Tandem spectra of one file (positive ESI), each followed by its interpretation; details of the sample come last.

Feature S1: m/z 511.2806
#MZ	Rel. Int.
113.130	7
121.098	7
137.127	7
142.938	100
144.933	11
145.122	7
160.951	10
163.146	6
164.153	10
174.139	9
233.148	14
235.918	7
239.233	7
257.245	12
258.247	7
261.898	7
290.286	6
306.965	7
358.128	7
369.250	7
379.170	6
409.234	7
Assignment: Tentative composition C25H45NaO7P+. This ion alone may not settle the call. Much of the strong signal is not assigned to this ion. Retention time: 550 s.

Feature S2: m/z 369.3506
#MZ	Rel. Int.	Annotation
95.085	15	C7H11+
105.071	25	C8H9+
107.086	15	C8H11+
109.101	41	C8H13+
121.101	20	C9H13+
123.118	13	C9H15+
131.089	18
133.101	52	C10H13+
135.116	26	C10H15+
145.101	20	C11H13+
147.115	100	C11H15+
148.119	14
149.135	15
159.120	18
161.131	93	C12H17+
163.146	18	C12H19+
173.130	18
175.146	21	C13H19+
199.148	13	C15H19+
201.162	17	C15H21+
215.177	21	C16H23+
369.349	28	C27H45+ (precursor)
Assignment: Tentatively 5beta-cholestane-3alpha,7alpha-diol, CC(C)CCCC(C)C1CCC2C3C(O)CC4CC(O)CCC4(C)C3CCC12C or a related isomer (C27H48O2, [M+H-2H2O]+). Likely class: Steroids and steroid derivatives. Retention time: 551 s.
Ranked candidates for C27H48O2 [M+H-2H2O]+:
5-beta-cholestan-3-beta,6-beta-diol, CC(C)CCCC(C)C1CCC2C3CC(O)C4CC(O)CCC4(C)C3CCC12C, p=13%
CC(C)CCCC(C)C1CCC2C3CCC4CC(O)CC(O)C4(C)C3CCC12C, p=6%
5beta-cholestane-3alpha,7alpha-diol, CC(C)CCCC(C)C1CCC2C3C(O)CC4CC(O)CCC4(C)C3CCC12C, p=5%
5alpha-Hydroxycholesterol, CC(C)CCCC(C)C1CCC2C3CCC4(O)CC(O)CCC4(C)C3CCC12C, p=5%
not listed, p=71%

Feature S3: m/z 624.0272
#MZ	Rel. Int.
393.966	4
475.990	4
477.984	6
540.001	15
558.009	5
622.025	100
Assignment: Likely inorganic or metal-containing ion. This scan alone may not settle the call. Retention time: 558 s.

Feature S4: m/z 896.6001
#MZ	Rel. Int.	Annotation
184.067	14
206.049	11
252.259	7
264.260	9
265.242	10
272.249	9
273.252	8
282.270	31
283.277	9
300.279	16
314.258	5
405.896	8
518.484	7
536.488	17	C37H62NO+
537.485	6	C34H65O4+
554.495	100	C37H64NO2+
555.501	29	C34H67O5+
556.502	8
572.506	75	C37H66NO3+
573.509	27
638.424	5	C35H60NO9+
697.502	8	C36H73O12+
Assignment: A weak lead: Hex2Cer 37:5;O2, C49H85NO13, [M+H]+. This scan alone may not settle the call. Retention time: 590 s.

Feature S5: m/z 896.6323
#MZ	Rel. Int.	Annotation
184.073	17
254.242	11
264.268	12	C18H34N+
265.253	23	C18H33O+
272.262	14
272.318	8
282.281	56	C18H36NO+
283.285	26
300.291	31	C18H38NO2+
301.295	12
314.266	8	C18H36NO3+
318.298	10	C18H40NO3+
405.908	10
492.477	7	C32H62NO2+
536.497	18
537.501	7
554.516	100	C34H68NO4+
555.518	39
556.522	10
572.465	8
572.527	99
573.531	36
Assignment: Tentative composition C50H91NO10P+. This scan alone may not settle the call. Retention time: 591 s.

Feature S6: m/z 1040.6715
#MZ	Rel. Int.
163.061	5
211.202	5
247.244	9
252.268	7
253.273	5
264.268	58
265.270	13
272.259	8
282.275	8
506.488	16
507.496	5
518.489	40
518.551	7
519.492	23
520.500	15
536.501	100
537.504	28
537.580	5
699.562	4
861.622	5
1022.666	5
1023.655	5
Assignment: Tentative composition C52H98NO19+. This scan alone may not settle the call. Much of the strong signal is not assigned to this ion. Retention time: 596 s.

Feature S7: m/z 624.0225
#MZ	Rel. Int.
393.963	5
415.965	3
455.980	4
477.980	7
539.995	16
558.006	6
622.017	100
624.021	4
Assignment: Likely inorganic or metal-containing ion. This scan alone may not settle the call. Retention time: 605 s.

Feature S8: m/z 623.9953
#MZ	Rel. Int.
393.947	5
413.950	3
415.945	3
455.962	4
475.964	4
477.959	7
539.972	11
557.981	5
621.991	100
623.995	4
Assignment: Likely inorganic or metal-containing ion. Retention time: 621 s.

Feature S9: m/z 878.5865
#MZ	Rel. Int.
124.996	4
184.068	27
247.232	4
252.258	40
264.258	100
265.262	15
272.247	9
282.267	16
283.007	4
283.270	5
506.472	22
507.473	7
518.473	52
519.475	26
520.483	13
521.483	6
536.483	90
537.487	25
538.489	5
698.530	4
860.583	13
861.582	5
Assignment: Tentative composition C47H86NNaO10P+. This ion alone may not settle the call. Retention time: 625 s.

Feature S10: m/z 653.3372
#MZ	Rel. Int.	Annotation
120.939	9
163.032	10
175.045	9
205.773	9
215.138	9
225.068	13
255.075	27
311.140	9
338.140	11
353.191	12
354.186	11
367.203	18
368.204	12
382.255	9
390.829	10
447.161	19
454.108	10	C20H21N3NaO6S+
597.276	16	C29H42N4NaO6S+ (loss of C4H8)
598.285	10	C30H45N3NaO6S+ (loss of C3H5N)
621.310	11	C32H46N4NaO5S+ (loss of CH4O)
637.344	15
653.340	100	C33H50N4NaO6S+ (precursor)
Assignment: Tentative composition C33H50N4NaO6S+. This scan alone may not settle the call. Retention time: 627 s.

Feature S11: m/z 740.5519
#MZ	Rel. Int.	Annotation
119.084	17	C9H11+
129.107	19
146.983	25	C4H4O4P+
184.073	100
185.074	25
255.124	21
264.263	28
265.251	19	C18H33O+
292.081	19
305.077	17
335.261	23
341.305	25	C21H41O3+
359.260	38
361.263	23
583.492	19
594.428	18	C34H61NO5P+
596.427	17
597.479	58
598.484	41	C31H69NO7P+
599.496	18
601.515	20
740.560	91	C42H79NO7P+ (precursor)
Assignment: A weak lead: PC O-34:4, C42H78NO7P, [M+H]+. This scan alone may not settle the call. Retention time: 655 s.

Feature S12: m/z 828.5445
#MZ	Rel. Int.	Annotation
124.999	4	C2H6O4P+
146.983	13	C4H4O4P+
184.076	100
185.078	6
206.057	7	C7H13NO4P+
245.019	4
304.096	6
305.985	32
306.985	8
374.172	4
388.182	6
489.355	4
500.318	5
513.260	5	C26H42O8P+
545.388	10	C33H53O6+
550.364	5
569.327	4
572.334	4	C29H51NO8P+
599.479	4
624.380	4
683.462	8	C38H68O8P+
684.460	6
Assignment: Tentative composition C44H79NO11P+. Retention time: 669 s.
Ranked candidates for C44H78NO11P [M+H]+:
CCCCCC=CCC1C(=CC2OC2CCCC(=O)OC(COC(=O)CCCCCCCCCCCCCCC)COP(=O)([O-])OCC[N+](C)(C)C)C(=O)CC1O, p=40%
not listed, p=60%

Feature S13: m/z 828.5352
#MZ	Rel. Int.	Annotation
146.983	20	C4H4O4P+
184.074	100
185.079	7
206.055	5
304.091	9
305.981	52
306.023	5
306.981	10
376.114	4
388.183	8
441.239	4
489.357	8	C30H49O5+
490.361	7	C26H53NO5P+
500.307	7
614.358	3
628.397	4
629.340	4
643.525	4
644.439	4
672.421	4
683.447	7
689.652	4
Assignment: Tentative composition C44H79NO11P+. Retention time: 673 s.
Ranked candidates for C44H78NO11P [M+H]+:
CCCCCC=CCC1C(=CC2OC2CCCC(=O)OC(COC(=O)CCCCCCCCCCCCCCC)COP(=O)([O-])OCC[N+](C)(C)C)C(=O)CC1O, p=40%
not listed, p=60%

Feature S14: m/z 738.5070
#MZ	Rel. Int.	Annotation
95.086	11	C7H11+
138.059	12
146.981	29
164.009	16	C4H7NO4P+
179.143	11	C12H19O+
184.075	64
203.179	11	C15H23+
311.260	37
312.260	27
330.278	15	C22H36NO+
556.508	52	C37H66NO2+
557.513	24
558.514	12
573.490	28	C37H65O4+
595.476	11
597.489	100	C39H65O4+
598.491	60	C35H69NO4P+
599.484	15
668.491	12
680.498	54	C39H71NO6P+ (loss of C2H2O2)
681.508	25
736.493	15
Assignment: Tentative composition C41H73NO8P+. Likely class: Glycerophospholipids. Retention time: 679 s.

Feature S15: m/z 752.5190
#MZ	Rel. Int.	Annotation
146.982	23
184.073	100
185.076	6
547.473	9	C35H63O4+
569.450	17
570.456	7
693.444	12	C39H66O8P+ (loss of C3H9N)
694.446	6	C38H65NO8P+ (loss of C4H10)
752.518	18	C42H75NO8P+ (precursor)
Assignment: Tentative composition C42H75NO8P+. Retention time: 680 s.

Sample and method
Sample origin: Homo sapiens
Instrument: maXis
Preparation in this study: 2013 protocol into aqueous and organic fractions; UPLC-QTOF MS on a maXis instrument.
Material: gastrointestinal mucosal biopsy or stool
Method: organic extract, maXis
Study: Human dataset
